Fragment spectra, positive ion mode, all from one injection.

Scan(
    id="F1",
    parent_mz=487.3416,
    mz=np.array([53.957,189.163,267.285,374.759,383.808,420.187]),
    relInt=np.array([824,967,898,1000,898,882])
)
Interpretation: Tentative composition C30H47O5+. A better scan would help confirm this. Much of the strong signal is not assigned to this ion.

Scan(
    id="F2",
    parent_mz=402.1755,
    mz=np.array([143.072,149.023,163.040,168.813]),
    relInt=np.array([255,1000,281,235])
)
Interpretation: Ion C18H28NO9+, likely [M+NH4]+ of C18H24O9; structure open. A better scan would help confirm this.

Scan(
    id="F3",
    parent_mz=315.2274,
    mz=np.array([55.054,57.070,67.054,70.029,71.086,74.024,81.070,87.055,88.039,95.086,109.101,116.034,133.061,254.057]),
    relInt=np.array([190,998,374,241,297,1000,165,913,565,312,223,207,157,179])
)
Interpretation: Likely Asn-C12:0, CCCCCCCCCCCC(=O)NC(CC(N)=O)C(=O)O or a close isomer (C16H30N2O4, [M+H]+). Likely class: Carboxylic acids and derivatives.
Ranked candidates for C16H30N2O4 [M+H]+: 0.21 Asn-C12:0, CCCCCCCCCCCC(=O)NC(CC(N)=O)C(=O)O | 0.79 none of these

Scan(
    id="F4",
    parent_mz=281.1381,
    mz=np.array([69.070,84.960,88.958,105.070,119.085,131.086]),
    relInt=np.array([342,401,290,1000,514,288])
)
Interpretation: Losses from the precursor: C6H10O5 to 119.085. Tentative composition C15H21O5+.

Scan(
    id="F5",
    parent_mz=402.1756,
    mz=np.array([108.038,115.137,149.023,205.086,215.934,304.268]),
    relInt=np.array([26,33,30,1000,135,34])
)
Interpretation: Ion C18H28NO9+, likely [M+NH4]+ of C18H24O9; structure open. A better scan would help confirm this.

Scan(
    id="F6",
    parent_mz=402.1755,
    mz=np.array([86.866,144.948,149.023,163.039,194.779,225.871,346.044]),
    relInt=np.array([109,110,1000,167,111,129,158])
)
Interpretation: Ion C18H28NO9+, likely [M+NH4]+ of C18H24O9; structure open. A better scan would help confirm this.

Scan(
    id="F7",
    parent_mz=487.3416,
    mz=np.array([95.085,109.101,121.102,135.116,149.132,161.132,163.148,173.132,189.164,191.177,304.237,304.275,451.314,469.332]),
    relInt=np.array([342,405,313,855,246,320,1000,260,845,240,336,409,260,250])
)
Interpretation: Losses from the precursor: H2O to 469.332. Tentative composition C30H47O5+.

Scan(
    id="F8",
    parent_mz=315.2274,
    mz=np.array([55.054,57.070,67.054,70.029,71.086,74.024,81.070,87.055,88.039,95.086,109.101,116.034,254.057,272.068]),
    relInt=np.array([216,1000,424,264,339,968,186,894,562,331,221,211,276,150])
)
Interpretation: Assigned ions: 88.039 C3H6NO2+, 87.055 C3H7N2O+, 74.024 C2H4NO2+, 71.086 C5H11+, 67.054 C5H7+, 57.070 C4H9+. Likely Asn-C12:0, CCCCCCCCCCCC(=O)NC(CC(N)=O)C(=O)O or a close isomer (C16H30N2O4, [M+H]+). Likely class: Carboxylic acids and derivatives.
Ranked candidates for C16H30N2O4 [M+H]+: 0.21 Asn-C12:0, CCCCCCCCCCCC(=O)NC(CC(N)=O)C(=O)O | 0.79 none of these
